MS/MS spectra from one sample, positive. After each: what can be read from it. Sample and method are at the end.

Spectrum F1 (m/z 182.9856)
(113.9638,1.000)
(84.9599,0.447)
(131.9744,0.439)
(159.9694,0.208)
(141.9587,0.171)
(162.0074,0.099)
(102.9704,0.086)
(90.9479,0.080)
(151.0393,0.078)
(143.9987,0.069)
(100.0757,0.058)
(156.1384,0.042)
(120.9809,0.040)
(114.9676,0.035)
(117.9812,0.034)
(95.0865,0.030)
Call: Reads as inorganic or metal-containing ion. Retention time: 3.7 min.

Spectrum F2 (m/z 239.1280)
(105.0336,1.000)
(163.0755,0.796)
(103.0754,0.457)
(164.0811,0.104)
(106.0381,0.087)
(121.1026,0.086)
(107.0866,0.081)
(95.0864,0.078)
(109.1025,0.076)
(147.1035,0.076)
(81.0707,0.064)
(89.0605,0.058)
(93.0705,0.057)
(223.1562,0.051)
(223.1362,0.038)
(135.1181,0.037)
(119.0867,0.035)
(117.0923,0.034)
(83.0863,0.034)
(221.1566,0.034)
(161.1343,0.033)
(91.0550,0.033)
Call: Ion C13H19O4+, likely [M+H]+ of C13H18O4; structure open. Retention time: 3.7 min.
Assigned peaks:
81.0707 = C6H9+
89.0605 = C4H9O2+
93.0705 = C7H9+
95.0864 = C7H11+
103.0754 = C5H11O2+
105.0336 = C7H5O+
163.0755 = C10H11O2+ (loss of C3H8O2)
Ranked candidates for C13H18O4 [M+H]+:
1-(2-hydroxypropoxy)propan-2-yl benzoate, CC(O)COCC(C)OC(=O)c1ccccc1: 15%
[(4S,5S)-4,5-dihydroxyhexan-2-yl] benzoate, CC(CC(O)C(C)O)OC(=O)c1ccccc1: 3%
none of these: 82%

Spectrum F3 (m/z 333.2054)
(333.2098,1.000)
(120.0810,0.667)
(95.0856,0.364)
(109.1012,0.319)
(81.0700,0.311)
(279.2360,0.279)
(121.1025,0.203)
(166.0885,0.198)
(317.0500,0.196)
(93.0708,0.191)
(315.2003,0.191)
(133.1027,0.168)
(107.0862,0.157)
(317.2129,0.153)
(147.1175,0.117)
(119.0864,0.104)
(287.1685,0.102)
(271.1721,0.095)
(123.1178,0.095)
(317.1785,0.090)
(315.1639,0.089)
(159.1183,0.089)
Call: Fragments with one fitting formula: 147.1175 C11H15+, 120.0810 C8H10N+, 109.1012 C8H13+, 107.0862 C8H11+, 95.0856 C7H11+, 81.0700 C6H9+. Retention time: 3.8 min.

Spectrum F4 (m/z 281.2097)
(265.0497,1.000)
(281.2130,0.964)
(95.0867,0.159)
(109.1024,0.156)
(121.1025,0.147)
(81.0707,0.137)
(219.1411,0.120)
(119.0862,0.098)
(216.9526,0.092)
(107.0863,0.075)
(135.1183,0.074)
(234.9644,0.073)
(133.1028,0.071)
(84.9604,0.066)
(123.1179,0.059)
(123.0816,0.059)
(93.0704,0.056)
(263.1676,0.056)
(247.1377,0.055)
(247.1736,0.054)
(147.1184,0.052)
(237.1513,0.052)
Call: Fragments with one fitting formula: 93.0704 C7H9+. Retention time: 3.7 min.

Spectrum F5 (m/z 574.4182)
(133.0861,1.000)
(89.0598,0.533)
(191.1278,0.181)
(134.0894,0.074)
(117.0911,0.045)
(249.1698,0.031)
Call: Ion C27H60NO11+, likely [M+NH4]+ of C27H56O11; structure open. Class: Organooxygen compounds. Retention time: 3.7 min.
Assigned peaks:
89.0598 = C4H9O2+
117.0911 = C6H13O2+
133.0861 = C6H13O3+
191.1278 = C9H19O4+
Ranked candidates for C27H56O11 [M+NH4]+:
CC(CO)OCC(C)OCC(C)OCC(C)OCC(C)OCC(C)OCC(C)OCCOCCOCCO (in silico): 14%
none of these: 86%

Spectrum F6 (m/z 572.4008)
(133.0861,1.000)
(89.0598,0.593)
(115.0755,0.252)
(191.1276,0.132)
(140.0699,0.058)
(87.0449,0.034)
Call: Composition C40H50N3+; not identified further. This ion alone may not settle the call. Some main peaks are unassigned, so the spectrum may be mixed. Retention time: 3.8 min.

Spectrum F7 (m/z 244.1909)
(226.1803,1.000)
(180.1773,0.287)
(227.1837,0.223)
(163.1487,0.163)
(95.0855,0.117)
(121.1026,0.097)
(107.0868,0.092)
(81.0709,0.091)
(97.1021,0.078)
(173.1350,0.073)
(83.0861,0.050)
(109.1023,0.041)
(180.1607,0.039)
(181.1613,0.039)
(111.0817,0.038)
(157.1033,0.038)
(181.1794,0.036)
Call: N-Undecanoylglycine, CCCCCCCCCCC(=O)NCC(=O)O or a close isomer (C13H25NO3, [M+H]+). A better scan would help confirm this. Retention time: 3.7 min.
Assigned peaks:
81.0709 = C6H9+
83.0861 = C6H11+
95.0855 = C7H11+
97.1021 = C7H13+
163.1487 = C12H19+ (loss of CH7NO3)
226.1803 = C13H24NO2+ (loss of H2O)
Ranked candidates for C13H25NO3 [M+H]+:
N-Undecanoylglycine, CCCCCCCCCCC(=O)NCC(=O)O: 93%
none of these: 7%

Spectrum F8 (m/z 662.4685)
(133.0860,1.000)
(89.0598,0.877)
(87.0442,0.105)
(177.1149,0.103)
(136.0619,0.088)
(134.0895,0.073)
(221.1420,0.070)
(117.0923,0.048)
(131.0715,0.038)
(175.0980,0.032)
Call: Ion C31H68NO13+, likely [M+NH4]+ of C31H64O13; structure open. Retention time: 3.8 min.
Assigned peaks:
87.0442 = C4H7O2+
89.0598 = C4H9O2+
133.0860 = C6H13O3+
177.1149 = C11H15NO+•
Ranked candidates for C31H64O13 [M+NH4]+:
CCCCCCCOCCOCCOCCOCCOCCOCCOCCOCCOCCOCCOCCOCCO: 19%
CC(CO)OCC(C)OCC(C)OCC(C)OCC(C)OCC(C)OCC(C)OCCOCCOCCOCCOCCO (in silico): 7%
none of these: 74%

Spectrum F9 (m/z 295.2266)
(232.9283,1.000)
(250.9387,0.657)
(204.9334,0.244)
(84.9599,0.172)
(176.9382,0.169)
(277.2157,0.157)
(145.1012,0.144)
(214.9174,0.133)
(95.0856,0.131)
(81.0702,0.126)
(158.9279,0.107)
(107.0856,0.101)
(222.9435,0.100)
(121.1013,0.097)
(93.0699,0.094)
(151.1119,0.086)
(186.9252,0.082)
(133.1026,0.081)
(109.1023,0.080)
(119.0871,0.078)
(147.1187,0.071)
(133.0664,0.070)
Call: Best ion formula, uncertain: C18H31O3+. Some main peaks are unassigned, so the spectrum may be mixed. Retention time: 3.8 min.

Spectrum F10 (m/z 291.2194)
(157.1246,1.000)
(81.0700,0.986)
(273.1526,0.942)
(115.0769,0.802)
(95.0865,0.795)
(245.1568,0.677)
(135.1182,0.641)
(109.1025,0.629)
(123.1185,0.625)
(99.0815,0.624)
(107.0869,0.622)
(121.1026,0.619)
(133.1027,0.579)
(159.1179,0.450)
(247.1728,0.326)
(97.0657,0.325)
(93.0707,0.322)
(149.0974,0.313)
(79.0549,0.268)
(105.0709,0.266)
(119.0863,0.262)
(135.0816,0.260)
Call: Fragments with one fitting formula: 81.0700 C6H9+, 79.0549 C6H7+. Retention time: 3.7 min.

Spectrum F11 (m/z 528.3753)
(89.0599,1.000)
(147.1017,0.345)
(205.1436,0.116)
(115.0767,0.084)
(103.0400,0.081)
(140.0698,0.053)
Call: Fragments with one fitting formula: 147.1017 C7H15O3+, 89.0599 C4H9O2+. Retention time: 3.7 min.

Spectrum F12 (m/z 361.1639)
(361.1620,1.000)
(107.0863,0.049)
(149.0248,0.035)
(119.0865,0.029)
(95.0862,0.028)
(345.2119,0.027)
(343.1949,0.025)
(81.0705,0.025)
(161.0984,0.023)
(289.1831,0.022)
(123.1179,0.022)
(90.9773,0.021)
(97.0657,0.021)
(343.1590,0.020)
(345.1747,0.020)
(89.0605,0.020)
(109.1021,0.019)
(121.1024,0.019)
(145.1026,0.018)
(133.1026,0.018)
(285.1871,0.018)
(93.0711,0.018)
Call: Fragments with one fitting formula: 107.0863 C8H11+, 95.0862 C7H11+, 81.0705 C6H9+. Retention time: 3.8 min.

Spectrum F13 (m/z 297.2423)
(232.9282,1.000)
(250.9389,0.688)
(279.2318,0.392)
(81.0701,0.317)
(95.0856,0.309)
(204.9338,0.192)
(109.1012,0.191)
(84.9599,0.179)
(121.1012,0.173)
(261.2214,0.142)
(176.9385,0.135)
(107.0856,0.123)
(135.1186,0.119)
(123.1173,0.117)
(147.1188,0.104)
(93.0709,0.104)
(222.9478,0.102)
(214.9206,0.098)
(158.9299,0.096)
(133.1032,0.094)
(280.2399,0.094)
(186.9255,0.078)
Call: Composition C18H33O3+; not identified further. Some main peaks are unassigned, so the spectrum may be mixed. Retention time: 3.7 min.

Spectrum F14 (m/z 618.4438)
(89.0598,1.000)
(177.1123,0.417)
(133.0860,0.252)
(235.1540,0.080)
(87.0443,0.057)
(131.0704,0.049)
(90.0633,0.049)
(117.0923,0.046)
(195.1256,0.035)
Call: Ion C29H64NO12+, likely [M+NH4]+ of C29H60O12; structure open. Class: Organooxygen compounds. Retention time: 3.7 min.
Assigned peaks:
87.0443 = C4H7O2+
89.0598 = C4H9O2+
131.0704 = C6H11O3+
133.0860 = C6H13O3+
177.1123 = C8H17O4+
235.1540 = C11H23O5+
Ranked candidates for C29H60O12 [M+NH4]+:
CC(CO)OCC(C)OCC(C)OCC(C)OCC(C)OCC(C)OCC(C)OCCOCCOCCOCCO (in silico): 10%
none of these: 90%

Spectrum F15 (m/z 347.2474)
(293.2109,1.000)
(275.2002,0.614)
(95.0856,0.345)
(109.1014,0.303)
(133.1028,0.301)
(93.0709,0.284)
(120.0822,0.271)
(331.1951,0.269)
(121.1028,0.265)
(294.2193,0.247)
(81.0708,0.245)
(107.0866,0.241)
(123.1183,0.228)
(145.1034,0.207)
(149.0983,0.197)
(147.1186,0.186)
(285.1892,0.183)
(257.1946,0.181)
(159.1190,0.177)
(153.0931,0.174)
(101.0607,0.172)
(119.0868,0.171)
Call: Fragments with one fitting formula: 109.1014 C8H13+, 95.0856 C7H11+. Retention time: 3.7 min.

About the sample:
Sample origin: Zea mays with Bacillus subtilis
Acquired on: Q-Exactive
Preparation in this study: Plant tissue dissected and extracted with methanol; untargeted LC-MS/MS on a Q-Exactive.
Material: corn plant tissue
Extract: methanol
Treatment: Bacillus subtilis inoculation
Dataset: Corn-Bacillus Interaction V
Keywords: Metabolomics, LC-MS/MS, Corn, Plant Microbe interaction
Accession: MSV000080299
